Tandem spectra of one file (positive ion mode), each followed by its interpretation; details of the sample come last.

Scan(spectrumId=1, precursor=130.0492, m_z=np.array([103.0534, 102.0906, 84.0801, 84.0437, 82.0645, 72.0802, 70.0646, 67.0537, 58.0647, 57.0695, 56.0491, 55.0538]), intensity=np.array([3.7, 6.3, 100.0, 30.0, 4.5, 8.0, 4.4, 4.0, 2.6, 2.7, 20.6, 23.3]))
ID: Ion C5H8NO3+, likely [M+H]+ of C5H7NO3; structure open. Some main peaks are unassigned, so the spectrum may be mixed. RT = 1075 s

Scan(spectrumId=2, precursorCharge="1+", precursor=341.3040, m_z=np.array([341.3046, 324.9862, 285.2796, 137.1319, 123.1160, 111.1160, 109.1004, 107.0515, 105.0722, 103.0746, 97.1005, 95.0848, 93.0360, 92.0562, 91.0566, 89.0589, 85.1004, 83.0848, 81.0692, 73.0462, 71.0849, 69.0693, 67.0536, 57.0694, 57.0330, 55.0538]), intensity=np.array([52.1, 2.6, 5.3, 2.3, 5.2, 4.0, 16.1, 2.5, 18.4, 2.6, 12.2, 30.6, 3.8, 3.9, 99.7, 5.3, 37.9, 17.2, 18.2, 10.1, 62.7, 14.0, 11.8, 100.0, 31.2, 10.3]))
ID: Likely the lipid MG 18:0 (C21H42O4, [M+H-H2O]+). RT = 1075 s.
Assigned peaks: m/z 55.0538 C4H7+; m/z 57.0330 C3H5O+; m/z 57.0694 C4H9+; m/z 67.0536 C5H7+; m/z 69.0693 C5H9+; m/z 71.0849 C5H11+; m/z 81.0692 C6H9+; m/z 83.0848 C6H11+; m/z 85.1004 C6H13+; m/z 95.0848 C7H11+; m/z 97.1005 C7H13+; m/z 109.1004 C8H13+; m/z 123.1160 C9H15+; m/z 341.3046 C21H41O3+ precursor

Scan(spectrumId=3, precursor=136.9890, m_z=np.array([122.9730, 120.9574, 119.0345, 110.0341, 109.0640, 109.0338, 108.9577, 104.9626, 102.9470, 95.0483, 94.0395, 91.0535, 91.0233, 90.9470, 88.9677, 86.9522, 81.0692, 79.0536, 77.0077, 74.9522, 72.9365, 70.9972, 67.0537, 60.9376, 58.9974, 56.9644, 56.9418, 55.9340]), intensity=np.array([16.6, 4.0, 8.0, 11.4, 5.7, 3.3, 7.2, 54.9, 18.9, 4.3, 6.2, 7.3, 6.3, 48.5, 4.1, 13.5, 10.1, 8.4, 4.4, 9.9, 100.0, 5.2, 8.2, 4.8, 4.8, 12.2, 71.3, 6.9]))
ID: Probably not a sample metabolite as such: iron adduct ion, FeC2H9O3+. RT = 1076 s

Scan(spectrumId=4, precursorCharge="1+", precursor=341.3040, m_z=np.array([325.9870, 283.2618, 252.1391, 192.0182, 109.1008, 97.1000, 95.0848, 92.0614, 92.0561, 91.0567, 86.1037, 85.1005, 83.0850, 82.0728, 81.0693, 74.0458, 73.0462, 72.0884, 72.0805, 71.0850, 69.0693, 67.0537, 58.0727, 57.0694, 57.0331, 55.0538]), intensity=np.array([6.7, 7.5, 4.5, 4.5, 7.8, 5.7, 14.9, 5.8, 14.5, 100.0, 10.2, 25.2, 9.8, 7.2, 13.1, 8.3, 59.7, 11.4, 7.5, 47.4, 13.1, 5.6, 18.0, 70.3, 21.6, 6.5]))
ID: The ion is C21H41O3+. This scan alone may not settle the call. Some main peaks are unassigned, so the spectrum may be mixed. RT = 1076 s

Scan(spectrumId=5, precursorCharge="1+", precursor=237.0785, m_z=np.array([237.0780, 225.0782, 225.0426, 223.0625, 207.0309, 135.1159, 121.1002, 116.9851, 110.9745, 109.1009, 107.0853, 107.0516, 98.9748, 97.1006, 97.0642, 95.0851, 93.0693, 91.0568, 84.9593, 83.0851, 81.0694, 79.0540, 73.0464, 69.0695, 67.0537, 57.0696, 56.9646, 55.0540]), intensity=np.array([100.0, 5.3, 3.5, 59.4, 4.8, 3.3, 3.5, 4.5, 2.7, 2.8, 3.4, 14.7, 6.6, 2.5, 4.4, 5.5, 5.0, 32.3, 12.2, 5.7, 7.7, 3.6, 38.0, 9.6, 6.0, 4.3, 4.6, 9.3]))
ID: Likely siloxane background ion. RT = 1076 s

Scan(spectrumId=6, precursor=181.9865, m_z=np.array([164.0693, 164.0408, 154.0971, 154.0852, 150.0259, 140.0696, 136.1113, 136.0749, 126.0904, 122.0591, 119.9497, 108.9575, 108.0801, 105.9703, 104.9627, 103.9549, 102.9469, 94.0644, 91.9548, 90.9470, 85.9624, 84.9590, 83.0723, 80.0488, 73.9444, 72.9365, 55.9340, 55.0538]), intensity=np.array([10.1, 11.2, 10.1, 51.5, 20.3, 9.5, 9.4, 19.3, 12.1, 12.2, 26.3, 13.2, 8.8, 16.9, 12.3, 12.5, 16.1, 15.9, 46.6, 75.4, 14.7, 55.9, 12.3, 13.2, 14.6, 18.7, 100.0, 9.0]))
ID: Probably not a sample metabolite as such: iron adduct ion, FeC3H10O5+. This scan alone may not settle the call. RT = 1076 s

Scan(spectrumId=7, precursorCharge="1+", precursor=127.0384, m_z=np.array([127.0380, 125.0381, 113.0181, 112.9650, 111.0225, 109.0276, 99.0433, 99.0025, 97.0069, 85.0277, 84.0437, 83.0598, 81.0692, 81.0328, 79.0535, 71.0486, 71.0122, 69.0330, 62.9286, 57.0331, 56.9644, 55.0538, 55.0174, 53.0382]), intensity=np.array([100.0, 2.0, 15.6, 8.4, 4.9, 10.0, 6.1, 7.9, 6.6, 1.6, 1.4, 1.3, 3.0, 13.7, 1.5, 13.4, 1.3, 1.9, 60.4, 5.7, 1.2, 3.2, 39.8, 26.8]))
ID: Best ion formula, uncertain: C6H7O3+. RT = 1076 s.
Assigned peaks: m/z 53.0382 C4H5+ (loss of C2H2O3); m/z 55.0174 C3H3O+ (loss of C3H4O2); m/z 55.0538 C4H7+ (loss of C2O3); m/z 57.0331 C3H5O+ (loss of C3H2O2); m/z 71.0486 C4H7O+ (loss of C2O2); m/z 81.0328 C5H5O+ (loss of CH2O2); m/z 99.0433 C5H7O2+ (loss of CO); m/z 109.0276 C6H5O2+ (loss of H2O); m/z 127.0380 C6H7O3+ precursor

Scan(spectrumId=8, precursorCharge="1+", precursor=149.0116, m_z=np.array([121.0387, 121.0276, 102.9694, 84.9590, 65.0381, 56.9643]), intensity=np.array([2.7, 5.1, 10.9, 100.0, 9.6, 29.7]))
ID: Probably not a sample metabolite as such: calcium adduct ion, CaC3H9O4+. This scan alone may not settle the call. RT = 1077 s

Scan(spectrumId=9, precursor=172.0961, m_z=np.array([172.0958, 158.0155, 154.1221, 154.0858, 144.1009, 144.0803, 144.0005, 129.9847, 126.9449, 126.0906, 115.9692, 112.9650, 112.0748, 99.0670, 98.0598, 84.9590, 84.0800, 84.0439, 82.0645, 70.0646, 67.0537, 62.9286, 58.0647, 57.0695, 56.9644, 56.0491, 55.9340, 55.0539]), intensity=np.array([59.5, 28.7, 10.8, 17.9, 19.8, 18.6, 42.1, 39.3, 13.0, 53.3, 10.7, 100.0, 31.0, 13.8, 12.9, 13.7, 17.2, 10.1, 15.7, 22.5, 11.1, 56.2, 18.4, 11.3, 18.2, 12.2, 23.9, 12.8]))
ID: Ion C8H14NO3+, likely [M+H]+ of C8H13NO3; structure open. RT = 1077 s

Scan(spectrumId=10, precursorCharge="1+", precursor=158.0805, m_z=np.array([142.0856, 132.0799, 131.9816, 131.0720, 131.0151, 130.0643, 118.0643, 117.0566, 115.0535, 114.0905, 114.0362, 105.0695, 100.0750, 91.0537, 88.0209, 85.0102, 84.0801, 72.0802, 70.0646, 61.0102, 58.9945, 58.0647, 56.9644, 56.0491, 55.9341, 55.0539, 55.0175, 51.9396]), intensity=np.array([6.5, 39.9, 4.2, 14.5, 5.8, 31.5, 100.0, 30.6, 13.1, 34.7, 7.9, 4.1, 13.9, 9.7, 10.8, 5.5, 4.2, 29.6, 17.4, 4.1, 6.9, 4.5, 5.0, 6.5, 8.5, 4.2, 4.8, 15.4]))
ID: The ion is C7H12NO3+. This scan alone may not settle the call. Some main peaks are unassigned, so the spectrum may be mixed. RT = 1077 s

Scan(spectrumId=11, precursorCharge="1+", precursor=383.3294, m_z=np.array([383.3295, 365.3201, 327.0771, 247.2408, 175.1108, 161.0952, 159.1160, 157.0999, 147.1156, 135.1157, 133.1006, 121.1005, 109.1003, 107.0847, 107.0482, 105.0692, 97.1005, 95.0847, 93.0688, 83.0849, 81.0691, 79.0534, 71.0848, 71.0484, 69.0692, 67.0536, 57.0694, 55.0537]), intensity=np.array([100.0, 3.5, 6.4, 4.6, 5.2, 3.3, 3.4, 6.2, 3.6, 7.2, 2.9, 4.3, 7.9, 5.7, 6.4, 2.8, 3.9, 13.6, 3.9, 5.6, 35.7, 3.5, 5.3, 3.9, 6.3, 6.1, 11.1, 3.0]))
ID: Tentatively 3,5-cholestadien-7-one, CC(C)CCCC(C)C1CCC2C3C(=O)C=C4C=CCCC4(C)C3CCC12C or a related isomer (C27H42O, [M+H]+). Likely class: Steroids and steroid derivatives. RT = 1078 s.
Possible structures for C27H42O [M+H]+ (probability): 3,5-cholestadien-7-one, CC(C)CCCC(C)C1CCC2C3C(=O)C=C4C=CCCC4(C)C3CCC12C: 0.41; CC(C)CCCC(C)C1CCC2C3=CC=C4CC(=O)CCC4(C)C3CCC21C: 0.20; CC(C)CCCC(C)C1CCC2C3=CC(=O)C4CC=CCC4(C)C3CCC21C: 0.06; none of these: 0.33
Assigned peaks: m/z 55.0537 C4H7+; m/z 57.0694 C4H9+; m/z 67.0536 C5H7+; m/z 69.0692 C5H9+; m/z 71.0484 C4H7O+; m/z 71.0848 C5H11+; m/z 79.0534 C6H7+; m/z 81.0691 C6H9+; m/z 83.0849 C6H11+; m/z 93.0688 C7H9+; m/z 95.0847 C7H11+; m/z 97.1005 C7H13+; m/z 105.0692 C8H9+; m/z 107.0482 C7H7O+; m/z 107.0847 C8H11+; m/z 109.1003 C8H13+; m/z 121.1005 C9H13+; m/z 133.1006 C10H13+; m/z 135.1157 C10H15+; m/z 147.1156 C11H15+; m/z 157.0999 C12H13+; m/z 159.1160 C12H15+; m/z 161.0952 C11H13O+; m/z 175.1108 C12H15O+; m/z 247.2408 C18H31+; m/z 383.3295 C27H43O+ precursor

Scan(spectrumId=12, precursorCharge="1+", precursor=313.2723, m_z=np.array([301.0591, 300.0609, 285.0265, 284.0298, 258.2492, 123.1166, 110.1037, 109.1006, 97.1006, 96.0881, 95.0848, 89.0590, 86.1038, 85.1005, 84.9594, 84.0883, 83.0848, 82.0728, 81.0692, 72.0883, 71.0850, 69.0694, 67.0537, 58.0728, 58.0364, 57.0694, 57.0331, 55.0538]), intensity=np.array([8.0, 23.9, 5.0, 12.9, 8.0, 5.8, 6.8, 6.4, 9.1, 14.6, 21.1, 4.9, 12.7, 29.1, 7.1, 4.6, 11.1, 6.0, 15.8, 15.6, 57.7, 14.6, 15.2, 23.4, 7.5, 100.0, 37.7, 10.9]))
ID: Likely the lipid MG 16:0 (C19H38O4, [M+H-H2O]+). RT = 1078 s.
Assigned peaks: m/z 55.0538 C4H7+; m/z 57.0331 C3H5O+; m/z 57.0694 C4H9+; m/z 67.0537 C5H7+; m/z 69.0694 C5H9+; m/z 71.0850 C5H11+; m/z 81.0692 C6H9+; m/z 83.0848 C6H11+; m/z 85.1005 C6H13+; m/z 95.0848 C7H11+; m/z 97.1006 C7H13+; m/z 109.1006 C8H13+; m/z 123.1166 C9H15+

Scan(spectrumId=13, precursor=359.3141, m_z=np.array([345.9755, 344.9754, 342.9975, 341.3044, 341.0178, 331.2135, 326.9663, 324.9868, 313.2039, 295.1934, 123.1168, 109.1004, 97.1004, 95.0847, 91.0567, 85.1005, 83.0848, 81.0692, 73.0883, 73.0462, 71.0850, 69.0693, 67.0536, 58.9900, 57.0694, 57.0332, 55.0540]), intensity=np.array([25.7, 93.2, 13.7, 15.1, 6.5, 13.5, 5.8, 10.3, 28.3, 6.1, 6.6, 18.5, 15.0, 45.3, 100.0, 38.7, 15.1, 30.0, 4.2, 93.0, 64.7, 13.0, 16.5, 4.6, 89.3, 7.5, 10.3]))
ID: The ion is C21H43O4+. RT = 1078 s

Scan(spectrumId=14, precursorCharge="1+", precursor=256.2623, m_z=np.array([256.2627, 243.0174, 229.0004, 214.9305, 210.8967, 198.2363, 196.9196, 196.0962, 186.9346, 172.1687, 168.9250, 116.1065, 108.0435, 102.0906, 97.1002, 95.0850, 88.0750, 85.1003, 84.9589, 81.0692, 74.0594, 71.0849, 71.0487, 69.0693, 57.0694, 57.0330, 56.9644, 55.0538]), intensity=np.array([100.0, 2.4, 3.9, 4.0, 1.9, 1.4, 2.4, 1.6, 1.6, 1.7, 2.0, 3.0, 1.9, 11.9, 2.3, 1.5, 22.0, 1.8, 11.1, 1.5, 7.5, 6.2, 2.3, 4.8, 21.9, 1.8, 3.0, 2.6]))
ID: Likely Palmitamide, CCCCCCCCCCCCCCCC(N)=O or a close isomer (C16H33NO, [M+H]+). Likely class: Fatty Acyls. RT = 1078 s.
Possible structures for C16H33NO [M+H]+ (probability): Palmitamide, CCCCCCCCCCCCCCCC(N)=O: 0.32; none of these: 0.68
Assigned peaks: m/z 55.0538 C4H7+; m/z 57.0330 C3H5O+; m/z 57.0694 C4H9+; m/z 69.0693 C5H9+; m/z 71.0487 C4H7O+; m/z 71.0849 C5H11+; m/z 74.0594 C3H8NO+; m/z 81.0692 C6H9+; m/z 85.1003 C6H13+; m/z 88.0750 C4H10NO+; m/z 95.0850 C7H11+; m/z 97.1002 C7H13+; m/z 102.0906 C5H12NO+; m/z 116.1065 C6H14NO+; m/z 172.1687 C10H22NO+ (loss of C6H12); m/z 256.2627 C16H34NO+ precursor

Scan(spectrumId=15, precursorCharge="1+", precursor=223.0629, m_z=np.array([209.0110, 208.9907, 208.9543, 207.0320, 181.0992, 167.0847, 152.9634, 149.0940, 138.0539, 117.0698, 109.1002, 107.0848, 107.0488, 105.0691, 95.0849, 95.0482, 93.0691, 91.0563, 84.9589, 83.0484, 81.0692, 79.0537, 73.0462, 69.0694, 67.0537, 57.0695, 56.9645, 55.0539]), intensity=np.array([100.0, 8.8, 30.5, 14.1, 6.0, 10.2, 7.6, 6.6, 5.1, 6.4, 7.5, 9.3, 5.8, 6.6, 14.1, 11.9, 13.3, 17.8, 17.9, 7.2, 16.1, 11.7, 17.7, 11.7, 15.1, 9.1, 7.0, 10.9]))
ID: Fragments with one fitting formula: 107.0848 C8H11+, 107.0488 C7H7O+, 105.0691 C8H9+, 95.0849 C7H11+, 95.0482 C6H7O+, 93.0691 C7H9+, 83.0484 C5H7O+, 81.0692 C6H9+, 79.0537 C6H7+, 69.0694 C5H9+, 67.0537 C5H7+, 57.0695 C4H9+, 55.0539 C4H7+. RT = 1079 s

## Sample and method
Species: Homo sapiens
MS platform: Orbitrap Fusion Lumos
Method: C18 HSS T3, positive mode
Extract: cold ethanol protein precipitation
Material: plasma (NIST RM 8231 suite)
Group: suite 1 material C
Project: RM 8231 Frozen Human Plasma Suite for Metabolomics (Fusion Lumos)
